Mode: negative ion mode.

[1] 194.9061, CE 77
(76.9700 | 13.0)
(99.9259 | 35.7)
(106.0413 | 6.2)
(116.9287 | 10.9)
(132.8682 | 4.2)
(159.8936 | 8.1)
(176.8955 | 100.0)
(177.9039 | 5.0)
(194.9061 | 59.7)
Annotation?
Reads as inorganic or metal-containing ion. Eluted at 0.2 min.

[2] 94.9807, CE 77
(76.9702 | 100.0) "CHO2S- (H2O lost)"
(94.9808 | 41.5) "CH3O3S- precursor"
Identity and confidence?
Ion CH3O3S-, likely [M-H]- of CH4O3S; structure open. This scan alone may not settle the call. Eluted at 0.2 min.
Ranked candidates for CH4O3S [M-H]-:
- 29% Methanesulfonic acid, CS(=O)(=O)O
- 4% C=S(=O)(O)O
- 67% something else

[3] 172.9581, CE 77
(76.9702 | 24.3) "CHO2S- (CH4O3S lost)"
(87.9789 | 4.1)
(136.9374 | 4.8) "C2HO3S2- (2 H2O lost)"
(154.9478 | 100.0) "C2H3O4S2- (H2O lost)"
Identity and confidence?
Composition C2H5O5S2-; not identified further. This scan alone may not settle the call. Eluted at 0.2 min.

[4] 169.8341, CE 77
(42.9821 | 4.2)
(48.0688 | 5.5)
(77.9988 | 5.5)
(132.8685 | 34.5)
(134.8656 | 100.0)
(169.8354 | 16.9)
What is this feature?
Reads as inorganic or metal-containing ion. Eluted at 0.2 min.

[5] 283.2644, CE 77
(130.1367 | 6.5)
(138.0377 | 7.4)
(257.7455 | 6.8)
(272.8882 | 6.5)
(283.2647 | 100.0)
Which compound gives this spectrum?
Composition C18H35O2-; not identified further. Eluted at 0.2 min.

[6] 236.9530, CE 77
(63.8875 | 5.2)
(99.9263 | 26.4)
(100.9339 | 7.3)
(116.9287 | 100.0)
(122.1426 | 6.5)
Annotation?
Reads as inorganic or metal-containing ion. This scan alone may not settle the call. Eluted at 0.2 min.

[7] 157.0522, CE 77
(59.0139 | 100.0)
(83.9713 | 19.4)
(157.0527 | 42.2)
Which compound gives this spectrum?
Composition C8H5N4-; not identified further. This scan alone may not settle the call. The spectrum may be mixed. Eluted at 0.2 min.

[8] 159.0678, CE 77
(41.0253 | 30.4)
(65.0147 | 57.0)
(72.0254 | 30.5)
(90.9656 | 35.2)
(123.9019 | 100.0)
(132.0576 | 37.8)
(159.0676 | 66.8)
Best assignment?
Composition C8H7N4-; not identified further. This scan alone may not settle the call. Much of the strong signal is not assigned to this ion. The spectrum may be mixed. Eluted at 0.2 min.

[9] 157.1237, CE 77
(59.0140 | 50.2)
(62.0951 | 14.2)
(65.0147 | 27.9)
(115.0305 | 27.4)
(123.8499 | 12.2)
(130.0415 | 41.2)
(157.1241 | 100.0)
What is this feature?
Ion C9H17O2-, likely [M-H]- of C9H18O2; structure open. The spectrum may be mixed. Eluted at 0.2 min.

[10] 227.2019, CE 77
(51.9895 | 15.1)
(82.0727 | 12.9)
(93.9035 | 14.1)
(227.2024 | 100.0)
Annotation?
Composition C14H27O2-; not identified further. Eluted at 0.2 min.

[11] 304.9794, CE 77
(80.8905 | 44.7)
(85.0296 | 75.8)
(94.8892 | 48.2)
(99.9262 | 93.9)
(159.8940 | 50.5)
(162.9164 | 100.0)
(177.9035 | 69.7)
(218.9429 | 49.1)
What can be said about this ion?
Reads as inorganic or metal-containing ion. Eluted at 0.2 min.

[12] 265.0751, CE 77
(54.9888 | 5.9)
(59.0140 | 100.0) "C2H3O2-"
(79.9576 | 10.9)
(85.0295 | 6.3) "C4H5O2-"
(96.9603 | 37.9) "HO4S-"
(171.0080 | 5.4)
What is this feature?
Composition C10H17O6S-; not identified further. This scan alone may not settle the call. Eluted at 0.2 min.

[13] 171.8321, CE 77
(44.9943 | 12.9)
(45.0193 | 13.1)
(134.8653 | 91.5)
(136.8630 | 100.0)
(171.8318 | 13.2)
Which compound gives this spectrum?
Reads as inorganic or metal-containing ion. Eluted at 0.2 min.

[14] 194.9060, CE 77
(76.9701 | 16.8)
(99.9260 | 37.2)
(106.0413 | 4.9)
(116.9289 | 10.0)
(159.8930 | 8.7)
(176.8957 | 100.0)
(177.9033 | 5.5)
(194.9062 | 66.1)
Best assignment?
Reads as inorganic or metal-containing ion. Eluted at 0.2 min.

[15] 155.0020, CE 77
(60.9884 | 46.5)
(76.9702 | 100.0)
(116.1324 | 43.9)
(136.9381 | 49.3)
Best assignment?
Tentative composition C3H7O5S-. Eluted at 0.2 min.

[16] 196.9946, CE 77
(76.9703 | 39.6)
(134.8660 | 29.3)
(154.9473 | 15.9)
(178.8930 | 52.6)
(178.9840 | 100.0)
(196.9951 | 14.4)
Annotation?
Reads as inorganic or metal-containing ion. The spectrum may be mixed. Eluted at 0.2 min.

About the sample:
Instrument: Thermo Orbitrap Exploris 240
Preparation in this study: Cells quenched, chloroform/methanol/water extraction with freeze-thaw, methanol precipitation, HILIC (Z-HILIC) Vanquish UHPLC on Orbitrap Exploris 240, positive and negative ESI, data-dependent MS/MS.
Run type: pooled QC
Run details: material: Bacterial cells
Data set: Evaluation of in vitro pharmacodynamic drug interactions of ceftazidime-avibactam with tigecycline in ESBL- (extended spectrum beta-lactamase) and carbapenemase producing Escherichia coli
